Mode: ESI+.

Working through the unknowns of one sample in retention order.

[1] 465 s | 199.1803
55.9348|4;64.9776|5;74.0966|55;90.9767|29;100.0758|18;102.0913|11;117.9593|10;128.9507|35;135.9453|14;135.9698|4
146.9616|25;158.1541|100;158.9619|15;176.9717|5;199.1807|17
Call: Tentative composition C11H23N2O+.
Annotated peaks: m/z 199.1807 C11H23N2O+ (precursor) | m/z 158.1541 C9H20NO+ (loss of C2H3N) | m/z 102.0913 C5H12NO+ (loss of C6H11N) | m/z 100.0758 C5H10NO+ (loss of C6H13N) | m/z 74.0966 C4H12N+ (loss of C7H11NO)

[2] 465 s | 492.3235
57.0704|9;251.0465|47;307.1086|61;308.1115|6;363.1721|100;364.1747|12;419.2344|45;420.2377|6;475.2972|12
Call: [M+NH4]+ of C28H43O4P; best candidate, uncertain: bis(2,4-ditert-butylphenyl) hydrogen phosphate, CC(C)(C)c1ccc(OP(=O)(O)Oc2ccc(C(C)(C)C)cc2C(C)(C)C)c(C(C)(C)C)c1.
Possible structures for C28H43O4P [M+NH4]+ (probability): 0.64 bis(2,4-ditert-butylphenyl) hydrogen phosphate, CC(C)(C)c1ccc(OP(=O)(O)Oc2ccc(C(C)(C)C)cc2C(C)(C)C)c(C(C)(C)C)c1 | 0.04 bis(2,6-ditert-butylphenyl) hydrogen phosphate, CC(C)(C)c1cccc(C(C)(C)C)c1OP(=O)(O)Oc1c(C(C)(C)C)cccc1C(C)(C)C | 0.03 bis(3,5-ditert-butylphenyl) hydrogen phosphate, CC(C)(C)c1cc(OP(=O)(O)Oc2cc(C(C)(C)C)cc(C(C)(C)C)c2)cc(C(C)(C)C)c1 | 0.29 not listed
Annotated peaks: m/z 475.2972 C28H44O4P+ (loss of NH3) | m/z 419.2344 C24H36O4P+ (loss of C4H11N) | m/z 363.1721 C20H28O4P+ (loss of C8H19N) | m/z 307.1086 C16H20O4P+ (loss of C12H27N) | m/z 251.0465 C12H12O4P+ | m/z 57.0704 C4H9+

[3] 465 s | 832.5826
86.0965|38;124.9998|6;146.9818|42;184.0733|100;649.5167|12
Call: Tentative composition C46H84NNaO8P+.
Annotated peaks: m/z 146.9818 C2H5NaO4P+ | m/z 86.0965 C5H12N+

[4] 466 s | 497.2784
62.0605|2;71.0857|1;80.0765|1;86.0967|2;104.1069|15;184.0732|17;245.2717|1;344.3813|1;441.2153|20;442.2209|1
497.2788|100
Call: Losses from the precursor: C4H8 to 441.2153. Fragments with one fitting formula: 104.1069 C5H14NO+, 86.0967 C5H12N+, 71.0857 C5H11+, 62.0605 C2H8NO+. Possible markers: 104.1069 (choline).

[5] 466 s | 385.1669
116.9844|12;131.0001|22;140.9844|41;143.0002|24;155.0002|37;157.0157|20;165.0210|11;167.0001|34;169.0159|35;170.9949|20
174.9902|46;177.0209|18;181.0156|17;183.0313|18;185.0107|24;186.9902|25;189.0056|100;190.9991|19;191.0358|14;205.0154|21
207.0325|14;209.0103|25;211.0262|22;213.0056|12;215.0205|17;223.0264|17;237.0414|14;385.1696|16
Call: Likely nickel adduct ion: NiC14H35N2O4S+.

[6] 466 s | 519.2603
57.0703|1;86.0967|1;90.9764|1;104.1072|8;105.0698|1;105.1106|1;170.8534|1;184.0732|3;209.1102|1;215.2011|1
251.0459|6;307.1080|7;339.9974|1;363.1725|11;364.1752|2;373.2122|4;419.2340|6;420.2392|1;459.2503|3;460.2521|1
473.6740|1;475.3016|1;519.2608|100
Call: Fragments with one fitting formula: 105.0698 C8H9+, 104.1072 C5H14NO+, 86.0967 C5H12N+, 57.0703 C4H9+. Possible markers: 104.1072 (choline).

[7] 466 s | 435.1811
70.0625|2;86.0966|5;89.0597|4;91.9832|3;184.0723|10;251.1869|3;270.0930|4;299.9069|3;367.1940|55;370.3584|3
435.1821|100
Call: Tentative composition C24H24FN4O3+. This scan alone may not settle the call.
Annotated peaks: m/z 435.1821 C24H24FN4O3+ (precursor) | m/z 270.0930 C16H13FNO2+ (loss of C8H11N3O) | m/z 184.0723 C7H10N3O3+ | m/z 86.0966 C5H12N+

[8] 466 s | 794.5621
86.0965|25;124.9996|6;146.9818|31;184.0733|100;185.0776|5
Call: Tentative composition C45H79NO8P+. What was isolated is the M+2 isotope of that ion.

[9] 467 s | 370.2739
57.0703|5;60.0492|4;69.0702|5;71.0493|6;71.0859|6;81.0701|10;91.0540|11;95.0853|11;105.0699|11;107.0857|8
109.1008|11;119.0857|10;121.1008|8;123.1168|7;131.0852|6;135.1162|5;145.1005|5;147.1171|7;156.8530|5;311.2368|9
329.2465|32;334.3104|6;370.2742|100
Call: Tentative composition C24H36NO2+. Another ion of the same compound would help confirm this.
Annotated peaks: m/z 370.2742 C24H36NO2+ (precursor) | m/z 329.2465 C22H33O2+ (loss of C2H3N) | m/z 311.2368 C22H31O+ (loss of C2H5NO) | m/z 147.1171 C11H15+ | m/z 145.1005 C11H13+ | m/z 135.1162 C10H15+ | m/z 131.0852 C10H11+ | m/z 123.1168 C9H15+ | m/z 121.1008 C9H13+ | m/z 119.0857 C9H11+ | m/z 109.1008 C8H13+ | m/z 107.0857 C8H11+ | m/z 105.0699 C8H9+ | m/z 95.0853 C7H11+ | m/z 91.0540 C7H7+ | m/z 81.0701 C6H9+ | m/z 71.0859 C5H11+ | m/z 71.0493 C4H7O+ | m/z 69.0702 C5H9+ | m/z 57.0703 C4H9+

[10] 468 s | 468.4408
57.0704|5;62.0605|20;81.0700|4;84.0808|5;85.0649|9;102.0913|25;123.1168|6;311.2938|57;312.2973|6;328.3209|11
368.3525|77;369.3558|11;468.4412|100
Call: Likely CCCCCCCCCCCCCCCCCC(=O)OCCN1C(C)(C)CC(O)CC1(C)C or a close isomer (C29H57NO3, [M+H]+).
Possible structures for C29H57NO3 [M+H]+ (probability): 0.71 CCCCCCCCCCCCCCCCCC(=O)OCCN1C(C)(C)CC(O)CC1(C)C | 0.29 not listed
Annotated peaks: m/z 468.4412 C29H58NO3+ (precursor) | m/z 368.3525 C23H46NO2+ (loss of C6H12O) | m/z 328.3209 C20H42NO2+ (loss of C9H16O) | m/z 311.2938 C20H39O2+ (loss of C9H19NO) | m/z 123.1168 C9H15+ | m/z 102.0913 C5H12NO+ | m/z 85.0649 C5H9O+ | m/z 84.0808 C5H10N+ | m/z 81.0700 C6H9+ | m/z 62.0605 C2H8NO+ | m/z 57.0704 C4H9+

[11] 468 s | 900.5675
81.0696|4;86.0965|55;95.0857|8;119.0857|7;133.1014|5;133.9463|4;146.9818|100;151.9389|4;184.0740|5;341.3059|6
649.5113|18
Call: Tentative composition C49H84NNaO10P+. Another ion of the same compound would help confirm this.
Annotated peaks: m/z 341.3059 C21H41O3+ | m/z 146.9818 C2H5NaO4P+ | m/z 133.1014 C10H13+ | m/z 119.0857 C9H11+ | m/z 95.0857 C7H11+ | m/z 86.0965 C5H12N+ | m/z 81.0696 C6H9+

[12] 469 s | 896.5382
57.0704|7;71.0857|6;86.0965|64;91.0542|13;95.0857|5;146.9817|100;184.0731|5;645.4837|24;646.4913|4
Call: Fragments with one fitting formula: 91.0542 C7H7+, 86.0965 C5H12N+, 71.0857 C5H11+, 57.0704 C4H9+.

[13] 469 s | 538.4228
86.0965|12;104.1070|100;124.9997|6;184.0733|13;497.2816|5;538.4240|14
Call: C28H61NO6P+; most likely C28H60NO6P as [M+H]+. No structure assigned.
Annotated peaks: m/z 538.4240 C28H61NO6P+ (precursor) | m/z 184.0733 C5H15NO4P+ | m/z 124.9997 C2H6O4P+ | m/z 104.1070 C5H14NO+ | m/z 86.0965 C5H12N+

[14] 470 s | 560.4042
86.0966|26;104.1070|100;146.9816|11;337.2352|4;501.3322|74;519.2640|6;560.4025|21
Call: Likely the lipid LPC O-20:0 (C28H60NO6P, [M+Na]+).
Annotated peaks: m/z 560.4025 C28H60NNaO6P+ (precursor) | m/z 501.3322 C25H51NaO6P+ (loss of C3H9N) | m/z 146.9816 C2H5NaO4P+ | m/z 104.1070 C5H14NO+ | m/z 86.0966 C5H12N+

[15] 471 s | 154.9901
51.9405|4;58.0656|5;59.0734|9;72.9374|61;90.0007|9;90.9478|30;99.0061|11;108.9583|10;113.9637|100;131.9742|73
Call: Reads as inorganic or metal-containing ion.

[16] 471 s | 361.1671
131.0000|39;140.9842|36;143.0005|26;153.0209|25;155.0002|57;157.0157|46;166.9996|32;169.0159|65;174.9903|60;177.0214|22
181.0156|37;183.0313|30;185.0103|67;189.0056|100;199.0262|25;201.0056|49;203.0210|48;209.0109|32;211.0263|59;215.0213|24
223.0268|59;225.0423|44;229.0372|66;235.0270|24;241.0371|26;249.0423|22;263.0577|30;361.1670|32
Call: Reads as metal adduct ion.

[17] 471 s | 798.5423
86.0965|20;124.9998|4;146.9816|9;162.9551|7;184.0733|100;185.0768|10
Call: Tentative composition C45H78NNaO7P+. Another ion of the same compound would help confirm this.
Annotated peaks: m/z 146.9816 C2H5NaO4P+ | m/z 86.0965 C5H12N+

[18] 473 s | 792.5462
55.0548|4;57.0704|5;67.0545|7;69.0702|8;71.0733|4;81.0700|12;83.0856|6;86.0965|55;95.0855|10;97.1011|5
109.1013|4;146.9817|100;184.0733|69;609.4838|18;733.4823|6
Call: Tentative composition C43H80NNaO8P+.
Annotated peaks: m/z 146.9817 C2H5NaO4P+ | m/z 109.1013 C8H13+ | m/z 97.1011 C7H13+ | m/z 95.0855 C7H11+ | m/z 86.0965 C5H12N+ | m/z 83.0856 C6H11+ | m/z 81.0700 C6H9+ | m/z 69.0702 C5H9+ | m/z 67.0545 C5H7+ | m/z 57.0704 C4H9+ | m/z 55.0548 C4H7+

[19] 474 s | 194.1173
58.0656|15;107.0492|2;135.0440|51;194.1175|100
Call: [M]+ of C11H16NO2; best candidate, uncertain: (4-carboxyphenyl)methyl-trimethylazanium, C[N+](C)(C)Cc1ccc(C(=O)O)cc1.
Possible structures for C11H16NO2 [M]+ (probability): 0.58 (4-carboxyphenyl)methyl-trimethylazanium, C[N+](C)(C)Cc1ccc(C(=O)O)cc1 | 0.06 (3-carboxyphenyl)methyl-trimethylazanium, C[N+](C)(C)Cc1cccc(C(=O)O)c1 | 0.36 not listed
Annotated peaks: m/z 194.1175 C11H16NO2+ (precursor) | m/z 135.0440 C8H7O2+ (loss of C3H9N) | m/z 107.0492 C7H7O+ (loss of C4H9NO) | m/z 58.0656 C3H8N+ (loss of C8H8O2)
